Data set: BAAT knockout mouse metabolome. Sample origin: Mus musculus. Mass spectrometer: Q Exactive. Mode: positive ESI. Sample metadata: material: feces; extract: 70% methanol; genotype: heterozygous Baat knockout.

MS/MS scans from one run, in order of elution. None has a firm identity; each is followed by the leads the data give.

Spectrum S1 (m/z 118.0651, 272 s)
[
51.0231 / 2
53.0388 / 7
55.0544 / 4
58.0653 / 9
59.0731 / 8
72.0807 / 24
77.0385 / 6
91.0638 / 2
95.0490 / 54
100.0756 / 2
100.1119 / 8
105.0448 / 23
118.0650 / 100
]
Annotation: Composition C8H8N+; not identified further.

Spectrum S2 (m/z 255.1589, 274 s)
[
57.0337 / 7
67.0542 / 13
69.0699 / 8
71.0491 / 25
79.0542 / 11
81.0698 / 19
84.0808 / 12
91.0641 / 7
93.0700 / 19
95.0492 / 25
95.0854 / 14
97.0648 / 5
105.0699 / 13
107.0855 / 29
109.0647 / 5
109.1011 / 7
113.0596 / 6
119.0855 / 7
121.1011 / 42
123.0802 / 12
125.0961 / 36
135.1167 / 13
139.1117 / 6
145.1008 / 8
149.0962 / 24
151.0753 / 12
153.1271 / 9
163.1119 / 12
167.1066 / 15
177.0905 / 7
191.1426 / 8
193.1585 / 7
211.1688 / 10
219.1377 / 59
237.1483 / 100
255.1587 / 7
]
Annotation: Neutral losses: H2O to 237.1483, 2 H2O to 219.1377. By mass alone: 167.1066 C10H15O2+, 163.1119 C11H15O+, 153.1271 C10H17O+, 149.0962 C10H13O+, 139.1117 C9H15O+, 135.1167 C10H15+, 125.0961 C8H13O+, 123.0802 C8H11O+, 121.1011 C9H13+, 119.0855 C9H11+, 113.0596 C6H9O2+, 109.1011 C8H13+, 107.0855 C8H11+, 105.0699 C8H9+, 97.0648 C6H9O+, 95.0854 C7H11+, 95.0492 C6H7O+, 93.0700 C7H9+, 84.0808 C5H10N+, 81.0698 C6H9+, 79.0542 C6H7+, 71.0491 C4H7O+, 69.0699 C5H9+, 67.0542 C5H7+, 57.0337 C3H5O+.

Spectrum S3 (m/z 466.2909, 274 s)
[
55.0545 / 4 C4H7+
67.0542 / 3
69.0698 / 4
70.0650 / 2
79.0540 / 3
81.0697 / 5 C6H9+
83.0603 / 12 C4H7N2+
84.0808 / 3
93.0444 / 5 C5H5N2+
93.0696 / 5 C7H9+
95.0492 / 2
95.0605 / 9 C5H7N2+
95.0854 / 5 C7H11+
107.0855 / 3
110.0712 / 100 C5H8N3+
111.0554 / 2
112.0865 / 3
114.0912 / 3
125.0959 / 2
156.0766 / 36 C6H10N3O2+
308.8610 / 2
420.2863 / 4 C23H38N3O4+
448.2831 / 3
466.2907 / 88 precursor
]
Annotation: Best ion formula, uncertain: C24H40N3O6+. Class: Carboxylic acids and derivatives.

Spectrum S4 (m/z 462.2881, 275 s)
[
55.0545 / 7 C4H7+
56.0497 / 30 C3H6N+
61.0107 / 15 C2H5S+
67.0542 / 3
71.0854 / 3
79.0542 / 3
81.0697 / 4 C6H9+
83.0852 / 4
87.0261 / 4 C4H7S+
93.0698 / 2
97.1010 / 5 C7H13+
99.0802 / 2
102.0550 / 8 C4H8NO2+
104.0527 / 48 C4H10NS+
107.0854 / 3
125.0959 / 4
133.0317 / 44 C5H9O2S+
150.0582 / 100 C5H12NO2S+
189.1120 / 6 C9H17O4+
277.2168 / 2
]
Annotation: Best ion formula, uncertain: C23H44NO6S+.

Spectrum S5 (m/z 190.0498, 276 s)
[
116.0494 / 11 C8H6N+
144.0442 / 13 C9H6NO+
162.0548 / 100 C9H8NO2+
190.0497 / 55 precursor
]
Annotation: [M+H]+ of C10H7NO3, probably Kynurenic acid, O=C(O)c1cc(=O)c2ccccc2[nH]1. Class: Quinolines and derivatives.
Chance of each structure for C10H7NO3 [M+H]+: Kynurenic acid, O=C(O)c1cc(=O)c2ccccc2[nH]1: 0.79; 8-hydroxy-2-quinolinecarboxylic acid, O=C(O)c1ccc2cccc(O)c2n1: 0.05; other: 0.16

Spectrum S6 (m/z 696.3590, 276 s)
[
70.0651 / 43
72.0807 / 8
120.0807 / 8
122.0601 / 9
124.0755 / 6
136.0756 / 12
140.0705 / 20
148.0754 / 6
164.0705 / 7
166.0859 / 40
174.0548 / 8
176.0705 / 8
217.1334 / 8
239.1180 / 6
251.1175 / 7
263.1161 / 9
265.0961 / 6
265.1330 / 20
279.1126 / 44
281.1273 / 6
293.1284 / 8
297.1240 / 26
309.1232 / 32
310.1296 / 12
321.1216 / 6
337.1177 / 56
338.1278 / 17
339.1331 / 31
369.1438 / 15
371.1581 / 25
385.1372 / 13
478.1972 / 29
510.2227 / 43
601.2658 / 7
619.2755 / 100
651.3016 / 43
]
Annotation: Neutral losses: C2H7N to 651.3016. By mass alone: 140.0705 C7H10NO2+, 136.0756 C8H10NO+, 124.0755 C7H10NO+, 122.0601 C7H8NO+, 120.0807 C8H10N+, 72.0807 C4H10N+, 70.0651 C4H8N+. Possible markers: 70.0651 (proline immonium).

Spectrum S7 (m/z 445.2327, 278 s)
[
55.0544 / 3
70.0650 / 2
72.0807 / 68 C4H10N+
86.0961 / 3
122.0363 / 3
137.0596 / 100 C8H9O2+
179.0698 / 15 C10H11O3+
249.1594 / 3
250.1433 / 59 C14H20NO3+
267.1698 / 49 C14H23N2O3+
445.2322 / 37 precursor
]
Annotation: [M+H]+ of C24H32N2O6; best candidate, uncertain: JBIR-94, COc1cc(CCC(=O)NCCCCNC(=O)CCc2ccc(O)c(OC)c2)ccc1O. Class: Phenols.
Chance of each structure for C24H32N2O6 [M+H]+: JBIR-94, COc1cc(CCC(=O)NCCCCNC(=O)CCc2ccc(O)c(OC)c2)ccc1O: 0.69; other: 0.31

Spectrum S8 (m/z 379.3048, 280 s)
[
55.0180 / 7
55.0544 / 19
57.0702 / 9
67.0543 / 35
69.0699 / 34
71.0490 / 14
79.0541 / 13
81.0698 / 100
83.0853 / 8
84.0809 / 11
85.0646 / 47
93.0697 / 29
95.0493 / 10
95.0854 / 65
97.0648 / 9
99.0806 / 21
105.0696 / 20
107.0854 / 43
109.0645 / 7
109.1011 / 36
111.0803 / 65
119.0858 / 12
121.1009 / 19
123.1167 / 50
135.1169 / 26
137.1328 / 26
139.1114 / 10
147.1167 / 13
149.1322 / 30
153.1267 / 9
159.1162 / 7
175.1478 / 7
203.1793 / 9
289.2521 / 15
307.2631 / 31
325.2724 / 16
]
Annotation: Neutral losses: 3 H2O to 325.2724. By mass alone: 159.1162 C12H15+, 149.1322 C11H17+, 147.1167 C11H15+, 139.1114 C9H15O+, 137.1328 C10H17+, 135.1169 C10H15+, 123.1167 C9H15+, 121.1009 C9H13+, 119.0858 C9H11+, 111.0803 C7H11O+, 109.1011 C8H13+, 109.0645 C7H9O+, 107.0854 C8H11+, 105.0696 C8H9+, 99.0806 C6H11O+, 97.0648 C6H9O+, 95.0854 C7H11+, 95.0493 C6H7O+, 93.0697 C7H9+, 85.0646 C5H9O+, 84.0809 C5H10N+, 83.0853 C6H11+, 81.0698 C6H9+, 79.0541 C6H7+, 71.0490 C4H7O+, 69.0699 C5H9+, 67.0543 C5H7+, 57.0702 C4H9+, 55.0544 C4H7+, 55.0180 C3H3O+.

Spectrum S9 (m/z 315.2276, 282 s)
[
55.0544 / 17 C4H7+
57.0701 / 11 C4H9+
67.0543 / 16 C5H7+
69.0699 / 40 C5H9+
76.0392 / 18 C2H6NO2+
79.0542 / 22 C6H7+
81.0698 / 36 C6H9+
83.0490 / 10 C5H7O+
84.0807 / 9 C5H10N+
86.0963 / 8 C5H12N+
93.0698 / 44 C7H9+
95.0855 / 23 C7H11+
97.0649 / 15 C6H9O+
97.1012 / 17 C7H13+
105.0699 / 11 C8H9+
107.0490 / 13 C7H7O+
107.0853 / 21 C8H11+
111.1168 / 9 C8H15+
119.0852 / 8 C9H11+
121.1012 / 53 C9H13+
123.0439 / 9 C7H7O2+
131.0853 / 10 C10H11+
133.0655 / 9 C9H9O+
133.1009 / 14 C10H13+
135.1165 / 12 C10H15+
139.1115 / 50 C9H15O+
149.0596 / 13 C9H9O2+
149.0960 / 14 C10H13O+
149.1326 / 10 C11H17+
203.1276 / 100 C10H19O4+
251.0706 / 7
252.1589 / 15 C14H22NO3+
259.1903 / 46 C14H27O4+
270.1699 / 28 C14H24NO4+
282.0518 / 39
297.0753 / 40
]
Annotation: Best ion formula, uncertain: C16H31N2O4+. The call may need more than this one scan.

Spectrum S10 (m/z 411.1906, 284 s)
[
70.0650 / 3
72.0807 / 7 C4H10N+
89.0384 / 5 C7H5+
89.1071 / 3
117.0333 / 19 C8H5O+
119.0490 / 12 C8H7O+ (piece *C=Cc1ccc(O)cc1)
145.0283 / 61 C9H5O2+
147.0439 / 55 C9H7O2+ coumaroyl acylium
149.0595 / 8 C9H9O2+
177.0544 / 100 C10H9O3+ feruloyl acylium
218.1172 / 5 C13H16NO2+ (piece *CCCCNC(=O)C=Cc1ccc(O)cc1)
235.1437 / 27 C13H19N2O2+ (piece *NCCCCNC(=O)C=Cc1ccc(O)cc1)
261.1238 / 2
265.1542 / 22 C14H21N2O3+
291.1327 / 2
411.1887 / 7 precursor
]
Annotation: [M+H]+ of C23H26N2O5, probably COc1cc(C=CC(=O)NCCCCNC(=O)C=Cc2ccc(O)cc2)ccc1O. Class: Cinnamic acids and derivatives.
Chance of each structure for C23H26N2O5 [M+H]+: COc1cc(C=CC(=O)NCCCCNC(=O)C=Cc2ccc(O)cc2)ccc1O: 0.73; Coumaroyl feruloylputrescine, COc1cc(C=CC(=O)N(CCCCN)C(=O)C=Cc2ccc(O)cc2)ccc1O: 0.04; other: 0.23

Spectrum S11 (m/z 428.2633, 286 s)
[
55.0544 / 4 C4H7+
57.0337 / 20 C3H5O+
58.0654 / 3
60.0809 / 14 C3H10N+
67.0542 / 7 C5H7+
69.0698 / 4
79.0539 / 5 C6H7+
81.0697 / 9 C6H9+
85.0283 / 59 C4H5O2+
85.0647 / 5 C5H9O+
91.0539 / 3
91.0675 / 4
93.0698 / 17 C7H9+
95.0490 / 3
95.0854 / 9 C7H11+
105.0698 / 7 C8H9+
107.0856 / 12 C8H11+
109.1009 / 9 C8H13+
110.0710 / 4
111.0804 / 5 C7H11O+
121.0646 / 18 C8H9O+
121.1011 / 6 C9H13+
123.1166 / 3
133.1011 / 4 C10H13+
144.1020 / 6 C7H14NO2+
147.1161 / 6 C11H15+
149.0738 / 3
149.1322 / 18 C11H17+
151.1116 / 3
177.1640 / 3
187.1474 / 3
205.1584 / 9 C14H21O+
223.1685 / 8 C14H23O2+
297.1260 / 7
325.2007 / 4
384.2737 / 100 C21H38NO5+
]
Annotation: Best ion formula, uncertain: C22H38NO7+. Another ion of the same compound would help confirm this.

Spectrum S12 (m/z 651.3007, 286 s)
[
110.0600 / 8 C6H8NO+
122.0598 / 9 C7H8NO+
124.0756 / 9 C7H10NO+
136.0757 / 11 C8H10NO+
140.0705 / 30 C7H10NO2+
148.0756 / 6 C9H10NO+
152.0703 / 8 C8H10NO2+
164.0706 / 13 C9H10NO2+
166.0861 / 51 C9H12NO2+
172.0390 / 8 C10H6NO2+
174.0548 / 11 C10H8NO2+
204.0658 / 10 C11H10NO3+
239.1169 / 9 C15H15N2O+
263.1173 / 9 C17H15N2O+
265.1331 / 23 C17H17N2O+
279.1118 / 50 C17H15N2O2+
280.1190 / 7
295.1073 / 6 C17H15N2O3+
297.1239 / 32 C17H17N2O3+
307.1635 / 6
309.1228 / 37 C18H17N2O3+
310.1311 / 13 C18H18N2O3+•
311.1382 / 7 C18H19N2O3+
313.1179 / 10 C17H17N2O4+
337.1174 / 58 C19H17N2O4+
338.1250 / 20 C19H18N2O4+•
339.1329 / 45 C19H19N2O4+
369.1433 / 21 C20H21N2O5+
371.1588 / 15 C20H23N2O5+
385.1388 / 19 C20H21N2O6+
478.1962 / 53 C26H28N3O6+
479.2032 / 6 C23H31N2O9+
510.2237 / 37 C27H32N3O7+
601.2612 / 14
619.2751 / 100 C33H39N4O8+
651.2995 / 15 precursor
]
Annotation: C34H43N4O9+; most likely C34H42N4O9 as [M+H]+. No structure assigned. Class: Tetrapyrroles and derivatives.
Chance of each structure for C34H42N4O9 [M+H]+: COC(=O)C1C(=O)c2c([nH]c(CC3NC(=O)C(C)=C3CCO)c2C)C1c1[nH]c(CC2NC(=O)C(CCO)=C2C)c(C)c1CCC(=O)O (in silico): 0.06; COC(=O)C1C(=O)c2c([nH]c(Cc3[nH]c(C=O)c(C)c3CCO)c2C)C1c1[nH]c(CC2NC(=O)C(CO)C2C)c(C)c1CCC(=O)O (in silico): 0.04; other: 0.90

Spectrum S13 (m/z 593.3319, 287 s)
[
55.0544 / 2
83.0854 / 2
120.0805 / 2
121.0883 / 2
136.0756 / 12 C8H10NO+
164.0704 / 14 C9H10NO2+
180.1015 / 5 C10H14NO2+
211.1228 / 13 C14H15N2+
212.1301 / 7
225.1382 / 11 C15H17N2+
269.1277 / 5 C16H17N2O2+
270.1358 / 5
271.1436 / 7 C16H19N2O2+
283.1431 / 5 C17H19N2O2+
284.1502 / 2
285.1593 / 29 C17H21N2O2+
343.1645 / 57 C19H23N2O4+
344.1716 / 100 C19H24N2O4+•
345.1715 / 6
468.2480 / 16 C26H34N3O5+
469.2561 / 9
593.3318 / 93 precursor
]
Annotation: C33H45N4O6+; most likely C33H44N4O6 as [M+H]+. No structure assigned. Class: Tetrapyrroles and derivatives.
Chance of each structure for C33H44N4O6 [M+H]+: CCC1=C(C)C(CC2=NC(=Cc3[nH]c(CC4NC(=O)C(C)C4CC)c(C)c3CCC(=O)O)C(CCC(=O)O)=C2C)NC1=O (in silico): 0.17; other: 0.83

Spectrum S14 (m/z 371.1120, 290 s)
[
61.0108 / 9
67.0543 / 8 C5H7+
69.0700 / 8 C5H9+
70.0652 / 6
79.0543 / 7 C6H7+
81.0698 / 16 C6H9+
84.0443 / 14
86.0963 / 8
92.9826 / 95 CHO5+
93.0699 / 7 C7H9+
95.0490 / 9 C6H7O+
95.0854 / 9 C7H11+
100.0755 / 6
105.0694 / 6 C8H9+
107.0852 / 8 C8H11+
109.0646 / 6 C7H9O+
109.1009 / 10 C8H13+
114.0368 / 9
116.0161 / 6
118.0319 / 22
121.1012 / 9 C9H13+
122.0091 / 13
133.1015 / 7 C10H13+
142.0861 / 8
147.0586 / 46
152.9858 / 7
157.1098 / 9
166.0852 / 7
181.0492 / 7 C9H9O4+
193.0464 / 37
228.0473 / 11
241.0494 / 100 C14H9O4+
292.0904 / 8
311.0896 / 13
353.1011 / 44 C20H17O6+
371.1110 / 32 precursor
]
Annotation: Best ion formula, uncertain: C20H19O7+. A better scan would help confirm this.

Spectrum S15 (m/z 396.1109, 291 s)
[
67.0541 / 7 C5H7+
69.0698 / 4 C5H9+
70.0650 / 19
72.0806 / 4
79.0542 / 6 C6H7+
81.0696 / 7 C6H9+
93.0696 / 8 C7H9+
95.0490 / 4 C6H7O+
95.0856 / 4
105.0698 / 15 C8H9+
107.0490 / 100 C7H7O+
117.0696 / 6 C9H9+
121.0647 / 7 C8H9O+
131.0859 / 4 C10H11+
133.0647 / 92 C9H9O+
145.0645 / 22 C10H9O+
147.0803 / 5 C10H11O+
149.0594 / 6 C9H9O2+
159.0802 / 11 C11H11O+
161.0598 / 6 C10H9O2+
187.0056 / 17 C7H7O4S+
201.0903 / 5 C13H13O2+
213.1230 / 18
235.1109 / 5 C17H15O+
245.0958 / 4
253.1222 / 4 C17H17O2+
263.1064 / 15
281.1162 / 20
299.1271 / 21 C18H19O4+
333.0778 / 5 C17H17O5S+
343.0640 / 5 C18H15O5S+
359.2666 / 6
360.2721 / 7
361.0721 / 29
377.2809 / 5
379.0835 / 52 C18H19O7S+
]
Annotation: [M+NH4]+ of C18H18O7S; a weak lead is Enterolactone 3''-sulfate, O=C1OCC(Cc2cccc(OS(=O)(=O)O)c2)C1Cc1cccc(O)c1 or something close to it. Class: Furanoid lignans.
Chance of each structure for C18H18O7S [M+NH4]+: Enterolactone 3'-sulfate, O=C1OCC(Cc2cccc(O)c2)C1Cc1cccc(OS(=O)(=O)O)c1: 0.18; Enterolactone 3''-sulfate, O=C1OCC(Cc2cccc(OS(=O)(=O)O)c2)C1Cc1cccc(O)c1: 0.08; other: 0.74

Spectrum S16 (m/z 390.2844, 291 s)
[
58.0653 / 13 C3H8N+
74.0600 / 3
86.0599 / 46 C4H8NO+
104.0705 / 100 C4H10NO2+
109.1010 / 2
204.1592 / 12 C10H22NO3+
276.1803 / 6 C13H26NO5+
390.2838 / 29 precursor
]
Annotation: Best ion formula, uncertain: C20H40NO6+. A better scan would help confirm this.
